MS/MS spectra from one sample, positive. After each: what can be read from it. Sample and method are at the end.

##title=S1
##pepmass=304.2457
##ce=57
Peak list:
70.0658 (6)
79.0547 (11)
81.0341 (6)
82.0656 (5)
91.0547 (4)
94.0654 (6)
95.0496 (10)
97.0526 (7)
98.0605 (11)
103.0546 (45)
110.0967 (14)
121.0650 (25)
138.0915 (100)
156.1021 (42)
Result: By mass alone: 103.0546 C8H7+, 98.0605 C5H8NO+, 95.0496 C6H7O+, 94.0654 C6H8N+, 82.0656 C5H8N+, 81.0341 C5H5O+, 79.0547 C6H7+, 70.0658 C4H8N+. No confident formula. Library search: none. The spectrum may be mixed. Elutes at 1.3 min.

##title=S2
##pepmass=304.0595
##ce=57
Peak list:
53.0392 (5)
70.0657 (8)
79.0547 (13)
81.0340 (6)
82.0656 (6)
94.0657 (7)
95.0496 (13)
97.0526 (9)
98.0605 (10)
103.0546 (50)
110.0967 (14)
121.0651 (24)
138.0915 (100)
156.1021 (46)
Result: By mass alone: 156.1021 C8H14NO2+, 138.0915 C8H12NO+, 121.0651 C8H9O+, 110.0967 C7H12N+, 103.0546 C8H7+, 98.0605 C5H8NO+, 95.0496 C6H7O+, 94.0657 C6H8N+, 82.0656 C5H8N+, 81.0340 C5H5O+, 79.0547 C6H7+, 70.0657 C4H8N+. Tentative formulas, best first: C10H14N3O6S+ 0.18. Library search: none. The spectrum may be mixed. Elutes at 1.4 min.

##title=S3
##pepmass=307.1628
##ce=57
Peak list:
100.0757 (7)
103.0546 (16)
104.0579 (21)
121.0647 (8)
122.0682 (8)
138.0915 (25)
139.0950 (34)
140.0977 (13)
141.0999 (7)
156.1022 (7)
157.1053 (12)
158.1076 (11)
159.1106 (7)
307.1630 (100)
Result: By mass alone: 156.1022 C8H14NO2+, 138.0915 C8H12NO+, 103.0546 C8H7+, 100.0757 C5H10NO+. No confident formula. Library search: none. Elutes at 1.4 min.

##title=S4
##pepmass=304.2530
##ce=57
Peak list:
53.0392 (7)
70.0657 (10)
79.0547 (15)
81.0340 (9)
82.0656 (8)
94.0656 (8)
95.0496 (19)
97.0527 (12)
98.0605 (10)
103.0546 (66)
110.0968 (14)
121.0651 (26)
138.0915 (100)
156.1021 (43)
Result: By mass alone: 103.0546 C8H7+, 98.0605 C5H8NO+, 95.0496 C6H7O+, 94.0656 C6H8N+, 82.0656 C5H8N+, 81.0340 C5H5O+, 79.0547 C6H7+, 70.0657 C4H8N+, 53.0392 C4H5+. No confident formula. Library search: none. The spectrum may be mixed. Elutes at 1.3 min.

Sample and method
Instrument: Thermo Q Exactive HF hybrid Orbitrap
Sample: treatment: Scopolaminehydrobromide; run type: medium control; material: bacterial growth medium; dose: 20 µM; medium: Brain Heart Infusion; sample source: bacterial growth media
Data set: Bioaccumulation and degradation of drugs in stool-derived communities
